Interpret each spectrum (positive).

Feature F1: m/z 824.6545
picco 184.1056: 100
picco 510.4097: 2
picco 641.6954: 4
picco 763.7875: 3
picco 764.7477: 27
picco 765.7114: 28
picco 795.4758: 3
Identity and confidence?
Best ion formula, uncertain: C48H91NO7P+. Some main peaks are unassigned, so the spectrum may be mixed. Observed at 22.7 min.

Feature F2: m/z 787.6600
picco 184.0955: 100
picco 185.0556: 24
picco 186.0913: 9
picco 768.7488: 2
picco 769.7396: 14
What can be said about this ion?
Best ion formula, uncertain: C45H90N2O6P+. The selected precursor is its M+2 isotope peak. Observed at 22.3 min.

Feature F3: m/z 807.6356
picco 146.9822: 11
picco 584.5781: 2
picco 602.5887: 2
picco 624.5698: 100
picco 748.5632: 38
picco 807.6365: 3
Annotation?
A weak lead: SM 40:2;O2, C45H89N2O6P, [M+Na]+. Observed at 22.3 min.
Peak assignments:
  807.6365: C45H89N2NaO6P+ precursor
  748.5632: C42H80NNaO6P+ (C3H9N lost)
  146.9822: C2H5NaO4P+

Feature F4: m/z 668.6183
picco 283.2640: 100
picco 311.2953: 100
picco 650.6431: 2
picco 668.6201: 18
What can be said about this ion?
Best ion formula, uncertain: C41H82NO5+. Observed at 23.9 min.
Peak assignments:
  668.6201: C41H82NO5+ precursor
  311.2953: C20H39O2+
  283.2640: C18H35O2+

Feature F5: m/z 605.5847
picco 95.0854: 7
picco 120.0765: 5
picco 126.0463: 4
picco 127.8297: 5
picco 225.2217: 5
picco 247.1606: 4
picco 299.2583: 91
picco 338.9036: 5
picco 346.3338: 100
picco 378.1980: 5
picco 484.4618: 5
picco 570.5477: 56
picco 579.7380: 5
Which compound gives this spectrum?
Neutral losses: H2O + NH3 to 570.5477. Fragments with one fitting formula: 95.0854 C7H11+. Observed at 22.7 min.

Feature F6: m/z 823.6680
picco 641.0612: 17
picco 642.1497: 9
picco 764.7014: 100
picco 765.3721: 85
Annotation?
Ion formula C46H93N2NaO6P+; adduct and structure open. This scan alone may not settle the call. Some main peaks are unassigned, so the spectrum may be mixed. Observed at 23.8 min.

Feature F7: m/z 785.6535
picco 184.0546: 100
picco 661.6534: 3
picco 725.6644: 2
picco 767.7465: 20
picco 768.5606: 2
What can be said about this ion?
Best ion formula, uncertain: C45H90N2O6P+. This scan alone may not settle the call. Some main peaks are unassigned, so the spectrum may be mixed. Observed at 22.9 min.

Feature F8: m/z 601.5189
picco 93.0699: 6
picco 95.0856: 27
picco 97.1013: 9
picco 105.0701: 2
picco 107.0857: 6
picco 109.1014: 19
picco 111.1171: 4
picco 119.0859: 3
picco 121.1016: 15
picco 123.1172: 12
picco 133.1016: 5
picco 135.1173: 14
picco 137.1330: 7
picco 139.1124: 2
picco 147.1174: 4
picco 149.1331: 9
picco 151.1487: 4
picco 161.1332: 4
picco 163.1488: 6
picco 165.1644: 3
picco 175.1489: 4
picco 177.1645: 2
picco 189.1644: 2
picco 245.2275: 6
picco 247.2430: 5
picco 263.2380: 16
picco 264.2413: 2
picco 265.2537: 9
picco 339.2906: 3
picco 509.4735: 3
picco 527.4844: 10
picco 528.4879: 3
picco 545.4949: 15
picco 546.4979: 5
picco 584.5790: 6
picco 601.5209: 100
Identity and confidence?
Best ion formula, uncertain: C39H69O4+. Observed at 22.5 min.
Peak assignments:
  601.5209: C39H69O4+ precursor
  545.4949: C36H65O3+ (C3H4O lost)
  527.4844: C36H63O2+ (C3H6O2 lost)
  509.4735: C36H61O+ (C3H8O3 lost)
  339.2906: C21H39O3+
  265.2537: C18H33O+
  263.2380: C18H31O+
  247.2430: C18H31+
  245.2275: C18H29+
  189.1644: C14H21+
  177.1645: C13H21+
  175.1489: C13H19+
  165.1644: C12H21+
  163.1488: C12H19+
  161.1332: C12H17+
  151.1487: C11H19+
  149.1331: C11H17+
  147.1174: C11H15+
  139.1124: C9H15O+
  137.1330: C10H17+
  135.1173: C10H15+
  133.1016: C10H13+
  123.1172: C9H15+
  121.1016: C9H13+
  119.0859: C9H11+
  111.1171: C8H15+
  109.1014: C8H13+
  107.0857: C8H11+
  105.0701: C8H9+
  97.1013: C7H13+
  95.0856: C7H11+
  93.0699: C7H9+

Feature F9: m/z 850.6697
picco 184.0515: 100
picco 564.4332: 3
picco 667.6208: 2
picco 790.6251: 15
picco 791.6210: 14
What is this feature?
Best ion formula, uncertain: C50H93NO7P+. This scan alone may not settle the call. Observed at 23.1 min.
Peak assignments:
  791.6210: C47H86NO6P+•
  790.6251: C48H87O6P+•

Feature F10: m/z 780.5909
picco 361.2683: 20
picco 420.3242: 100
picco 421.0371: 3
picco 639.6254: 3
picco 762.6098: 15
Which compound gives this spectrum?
Best ion formula, uncertain: C45H83NO7P+. Class: Glycerophospholipids. Observed at 23.2 min.

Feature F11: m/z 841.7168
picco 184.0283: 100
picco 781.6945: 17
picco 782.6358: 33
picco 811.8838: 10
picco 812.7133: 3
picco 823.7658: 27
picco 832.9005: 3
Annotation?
Likely the lipid SM 44:2;O2 (C49H97N2O6P, [M+H]+). This scan alone may not settle the call. Observed at 24.2 min.
Peak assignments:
  781.6945: C47H94N2O4P+ (C2H4O2 lost)
  184.0283: C8H9O3P+•

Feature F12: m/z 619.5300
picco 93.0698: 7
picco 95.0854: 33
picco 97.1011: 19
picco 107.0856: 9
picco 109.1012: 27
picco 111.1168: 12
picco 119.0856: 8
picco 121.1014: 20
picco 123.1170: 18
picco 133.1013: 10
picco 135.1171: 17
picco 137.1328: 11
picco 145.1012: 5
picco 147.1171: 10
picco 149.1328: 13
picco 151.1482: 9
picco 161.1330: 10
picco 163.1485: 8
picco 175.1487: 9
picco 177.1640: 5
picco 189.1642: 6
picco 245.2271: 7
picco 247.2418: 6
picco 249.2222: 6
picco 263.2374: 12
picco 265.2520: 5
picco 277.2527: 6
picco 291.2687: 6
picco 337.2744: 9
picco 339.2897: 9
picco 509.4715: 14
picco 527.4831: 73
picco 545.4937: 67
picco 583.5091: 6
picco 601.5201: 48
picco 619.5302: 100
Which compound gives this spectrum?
Likely formula C39H70O5 ([M+H]+, ion C39H71O5+). Observed at 22.6 min.
Peak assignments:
  619.5302: C39H71O5+ precursor
  601.5201: C39H69O4+ (H2O lost)
  583.5091: C39H67O3+ (2 H2O lost)
  545.4937: C36H65O3+ (C3H6O2 lost)
  527.4831: C36H63O2+ (C3H8O3 lost)
  509.4715: C36H61O+
  339.2897: C21H39O3+
  337.2744: C21H37O3+
  291.2687: C20H35O+
  277.2527: C19H33O+
  265.2520: C18H33O+
  263.2374: C18H31O+
  249.2222: C17H29O+
  247.2418: C18H31+
  245.2271: C18H29+
  189.1642: C14H21+
  177.1640: C13H21+
  175.1487: C13H19+
  163.1485: C12H19+
  161.1330: C12H17+
  151.1482: C11H19+
  149.1328: C11H17+
  147.1171: C11H15+
  145.1012: C11H13+
  137.1328: C10H17+
  135.1171: C10H15+
  133.1013: C10H13+
  123.1170: C9H15+
  121.1014: C9H13+
  119.0856: C9H11+
  111.1168: C8H15+
  109.1012: C8H13+
  107.0856: C8H11+
  97.1011: C7H13+
  95.0854: C7H11+
  93.0698: C7H9+

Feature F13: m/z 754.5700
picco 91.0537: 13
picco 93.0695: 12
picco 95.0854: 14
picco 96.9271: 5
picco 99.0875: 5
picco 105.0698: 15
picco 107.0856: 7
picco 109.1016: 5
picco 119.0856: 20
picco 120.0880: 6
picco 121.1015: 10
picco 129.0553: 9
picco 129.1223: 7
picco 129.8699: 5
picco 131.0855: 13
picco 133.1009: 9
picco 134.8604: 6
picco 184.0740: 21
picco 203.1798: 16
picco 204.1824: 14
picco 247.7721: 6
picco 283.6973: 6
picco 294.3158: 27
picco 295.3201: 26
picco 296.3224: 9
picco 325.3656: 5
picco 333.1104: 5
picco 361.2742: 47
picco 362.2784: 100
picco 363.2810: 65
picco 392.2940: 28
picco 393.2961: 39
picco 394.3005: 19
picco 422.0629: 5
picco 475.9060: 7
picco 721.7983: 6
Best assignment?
Fragments with one fitting formula: 133.1009 C10H13+, 131.0855 C10H11+, 129.0553 C6H9O3+, 121.1015 C9H13+, 119.0856 C9H11+, 109.1016 C8H13+, 107.0856 C8H11+, 105.0698 C8H9+, 95.0854 C7H11+, 93.0695 C7H9+, 91.0537 C7H7+. Observed at 22.0 min.

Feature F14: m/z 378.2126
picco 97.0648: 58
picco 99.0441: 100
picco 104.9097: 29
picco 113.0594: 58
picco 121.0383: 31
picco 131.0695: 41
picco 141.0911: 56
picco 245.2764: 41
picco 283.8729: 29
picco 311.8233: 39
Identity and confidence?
Best ion formula, uncertain: C17H32NO8+. This scan alone may not settle the call. Observed at 24.2 min.
Peak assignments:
  141.0911: C8H13O2+
  113.0594: C6H9O2+
  99.0441: C5H7O2+
  97.0648: C6H9O+

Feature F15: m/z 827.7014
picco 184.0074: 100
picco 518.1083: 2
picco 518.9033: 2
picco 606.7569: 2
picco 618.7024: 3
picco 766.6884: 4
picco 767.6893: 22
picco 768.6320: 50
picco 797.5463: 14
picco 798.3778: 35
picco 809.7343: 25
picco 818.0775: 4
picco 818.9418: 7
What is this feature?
A weak lead: SM 43:2;O2, C48H95N2O6P, [M+H]+. This scan alone may not settle the call. Observed at 23.7 min.
Peak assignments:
  768.6320: C45H87NO6P+ (C3H9N lost)

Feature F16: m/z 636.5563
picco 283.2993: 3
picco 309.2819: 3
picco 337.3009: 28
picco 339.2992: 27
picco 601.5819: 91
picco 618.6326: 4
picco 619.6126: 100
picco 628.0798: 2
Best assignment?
Likely inorganic or metal-containing ion. Observed at 22.7 min.

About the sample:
Sample origin: Homo sapiens
Mass spectrometer: LTQ Velos ETD
Method: LC-MS/MS lipidomics positive mode
Clinical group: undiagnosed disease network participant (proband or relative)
Material: blood plasma
Dataset: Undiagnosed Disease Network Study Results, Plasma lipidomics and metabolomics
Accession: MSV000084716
